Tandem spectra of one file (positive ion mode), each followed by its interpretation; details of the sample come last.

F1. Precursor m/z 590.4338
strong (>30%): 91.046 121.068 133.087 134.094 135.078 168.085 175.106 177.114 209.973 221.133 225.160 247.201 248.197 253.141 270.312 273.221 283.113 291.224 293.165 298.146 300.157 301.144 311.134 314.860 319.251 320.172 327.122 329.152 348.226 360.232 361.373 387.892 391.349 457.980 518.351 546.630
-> Ion formula probably C31H60NO9+. A better scan would help confirm this. Eluted at 7.1 min.

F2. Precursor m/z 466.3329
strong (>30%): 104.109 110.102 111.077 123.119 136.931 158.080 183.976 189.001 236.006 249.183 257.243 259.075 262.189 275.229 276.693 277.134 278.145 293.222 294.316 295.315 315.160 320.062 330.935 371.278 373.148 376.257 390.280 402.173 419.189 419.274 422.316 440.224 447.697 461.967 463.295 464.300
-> Ion formula probably C23H49NO6P+. A better scan would help confirm this. Some main peaks are unassigned, so the spectrum may be mixed. Eluted at 7.3 min.

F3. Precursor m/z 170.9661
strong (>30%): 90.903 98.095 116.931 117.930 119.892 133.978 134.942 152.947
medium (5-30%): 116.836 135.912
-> Likely inorganic or metal-containing ion. A better scan would help confirm this. Eluted at 1.9 min.

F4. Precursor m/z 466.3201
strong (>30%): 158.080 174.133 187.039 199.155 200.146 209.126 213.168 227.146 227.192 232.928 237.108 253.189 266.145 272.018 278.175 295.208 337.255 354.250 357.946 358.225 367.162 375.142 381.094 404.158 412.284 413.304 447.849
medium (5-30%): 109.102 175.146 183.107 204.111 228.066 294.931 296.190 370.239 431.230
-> Ion formula probably C26H44NO6+. A better scan would help confirm this. Some main peaks are unassigned, so the spectrum may be mixed. Eluted at 4.3 min.

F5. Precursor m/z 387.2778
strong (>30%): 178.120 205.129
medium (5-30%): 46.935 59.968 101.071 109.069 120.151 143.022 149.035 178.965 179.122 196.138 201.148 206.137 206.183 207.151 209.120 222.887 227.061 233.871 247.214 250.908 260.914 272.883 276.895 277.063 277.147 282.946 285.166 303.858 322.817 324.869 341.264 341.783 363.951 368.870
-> Ion formula probably C20H36N4NaO2+. A better scan would help confirm this. Eluted at 4.1 min.
Peak formulas, by exact mass: 101.071: C4H9N2O+; 178.120: C9H17NNaO+; 205.129: C10H18N2NaO+ loss of C10H18N2O; 207.151: C12H19N2O+ loss of C8H17N2NaO; 285.166: C14H22N4NaO+ loss of C6H14O; 341.264: C19H34N4Na+ loss of CH2O2

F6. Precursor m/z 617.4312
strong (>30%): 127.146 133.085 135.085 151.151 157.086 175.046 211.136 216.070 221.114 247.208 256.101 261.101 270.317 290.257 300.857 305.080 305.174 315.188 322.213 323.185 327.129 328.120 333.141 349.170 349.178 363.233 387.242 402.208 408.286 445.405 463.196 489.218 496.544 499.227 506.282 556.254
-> Ion formula probably C33H61O10+. Another ion of the same compound would help confirm this. Some main peaks are unassigned, so the spectrum may be mixed. Eluted at 7.1 min.

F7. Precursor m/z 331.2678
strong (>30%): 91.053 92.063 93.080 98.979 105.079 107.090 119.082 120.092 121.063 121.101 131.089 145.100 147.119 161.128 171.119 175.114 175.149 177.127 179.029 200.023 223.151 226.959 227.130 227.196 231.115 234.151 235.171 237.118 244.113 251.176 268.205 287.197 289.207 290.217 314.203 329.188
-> Ion formula probably C22H35O2+. A better scan would help confirm this. Some main peaks are unassigned, so the spectrum may be mixed. Eluted at 8.1 min.

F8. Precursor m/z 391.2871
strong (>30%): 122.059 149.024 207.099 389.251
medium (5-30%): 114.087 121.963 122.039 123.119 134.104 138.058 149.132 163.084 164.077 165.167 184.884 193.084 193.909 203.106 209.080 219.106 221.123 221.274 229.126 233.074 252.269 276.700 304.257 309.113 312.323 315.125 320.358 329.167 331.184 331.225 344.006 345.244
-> Ion formula probably C24H39O4+. A better scan would help confirm this. Some main peaks are unassigned, so the spectrum may be mixed. Eluted at 9.2 min.

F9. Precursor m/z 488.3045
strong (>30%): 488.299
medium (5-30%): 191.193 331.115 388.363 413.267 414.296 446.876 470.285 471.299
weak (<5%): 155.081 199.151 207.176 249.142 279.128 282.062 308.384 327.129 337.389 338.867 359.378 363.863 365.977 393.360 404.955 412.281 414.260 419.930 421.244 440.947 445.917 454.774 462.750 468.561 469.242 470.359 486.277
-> Ion formula probably C26H43NNaO6+. A better scan would help confirm this. Eluted at 5.1 min.

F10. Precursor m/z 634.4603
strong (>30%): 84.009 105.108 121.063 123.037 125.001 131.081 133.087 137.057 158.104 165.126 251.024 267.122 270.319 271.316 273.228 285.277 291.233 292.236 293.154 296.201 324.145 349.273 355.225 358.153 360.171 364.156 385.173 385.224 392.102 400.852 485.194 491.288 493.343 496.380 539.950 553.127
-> Ion formula probably C33H64NO10+. A better scan would help confirm this. Some main peaks are unassigned, so the spectrum may be mixed. Eluted at 7.1 min.

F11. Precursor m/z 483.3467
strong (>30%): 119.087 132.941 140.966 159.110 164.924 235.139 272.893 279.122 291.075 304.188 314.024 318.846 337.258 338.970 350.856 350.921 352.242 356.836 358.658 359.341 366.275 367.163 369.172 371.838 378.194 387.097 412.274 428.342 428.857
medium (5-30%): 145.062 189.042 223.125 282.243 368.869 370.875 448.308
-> Ion formula probably C26H47N2O6+. A better scan would help confirm this. Some main peaks are unassigned, so the spectrum may be mixed. Eluted at 4.9 min.

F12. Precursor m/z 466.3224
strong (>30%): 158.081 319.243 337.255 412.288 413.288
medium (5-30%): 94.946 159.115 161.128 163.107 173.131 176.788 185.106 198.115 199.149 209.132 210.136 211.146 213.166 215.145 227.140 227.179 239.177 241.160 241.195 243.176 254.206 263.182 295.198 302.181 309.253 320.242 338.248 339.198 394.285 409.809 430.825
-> Ion formula probably C26H44NO6+. Eluted at 4.8 min.
Peak formulas, by exact mass: 158.081: C7H12NO3+; 159.115: C12H15+; 173.131: C13H17+; 198.115: C10H16NO3+; 199.149: C15H19+; 209.132: C16H17+; 211.146: C16H19+; 213.166: C16H21+; 215.145: C15H19O+; 227.179: C17H23+; 239.177: C18H23+; 241.160: C17H21O+; 241.195: C18H25+; 243.176: C17H23O+; 319.243: C24H31+ loss of C2H13NO6; 320.242: C16H34NO5+ loss of C10H10O; 338.248: C23H32NO+ loss of C3H12O5; 412.288: C26H38NO3+ loss of 3 H2O; 413.288: C23H41O6+ loss of C3H3N

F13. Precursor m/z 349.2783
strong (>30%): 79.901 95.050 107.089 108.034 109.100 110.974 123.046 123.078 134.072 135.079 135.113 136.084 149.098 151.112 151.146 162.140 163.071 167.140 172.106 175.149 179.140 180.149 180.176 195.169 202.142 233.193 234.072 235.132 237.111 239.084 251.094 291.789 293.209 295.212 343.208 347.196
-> Ion formula probably C22H37O3+. A better scan would help confirm this. Some main peaks are unassigned, so the spectrum may be mixed. Eluted at 8.0 min.

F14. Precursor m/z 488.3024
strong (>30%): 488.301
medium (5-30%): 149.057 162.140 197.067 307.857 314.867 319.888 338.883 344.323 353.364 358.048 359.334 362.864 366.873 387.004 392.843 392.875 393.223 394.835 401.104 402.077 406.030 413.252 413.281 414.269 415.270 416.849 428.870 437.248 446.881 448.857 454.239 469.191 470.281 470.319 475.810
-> Ion formula probably C26H43NNaO6+. Another ion of the same compound would help confirm this. Some main peaks are unassigned, so the spectrum may be mixed. Eluted at 4.6 min.

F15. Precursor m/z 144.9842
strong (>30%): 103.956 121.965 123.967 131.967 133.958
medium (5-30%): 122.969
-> Likely inorganic or metal-containing ion. Eluted at 9.3 min.

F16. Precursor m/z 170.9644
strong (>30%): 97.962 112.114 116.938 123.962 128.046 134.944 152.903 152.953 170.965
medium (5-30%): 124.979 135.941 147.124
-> Likely inorganic or metal-containing ion. A better scan would help confirm this. Eluted at 3.2 min.

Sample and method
The study covers: Acropora, Porites
Mass spectrometer: maXis
Preparation in this study: Tissue discs extracted in 70% methanol/30% water; Bruker maXis qTOF, water-acetonitrile gradient with 0.1% formic acid, 0.5 ml/min, positive mode data-dependent MS/MS.
Run details: transect sample: D; material: coral or algae tissue disc; setting: Malden island; method: maXis qTOF positive mode; extract: 70% methanol
Data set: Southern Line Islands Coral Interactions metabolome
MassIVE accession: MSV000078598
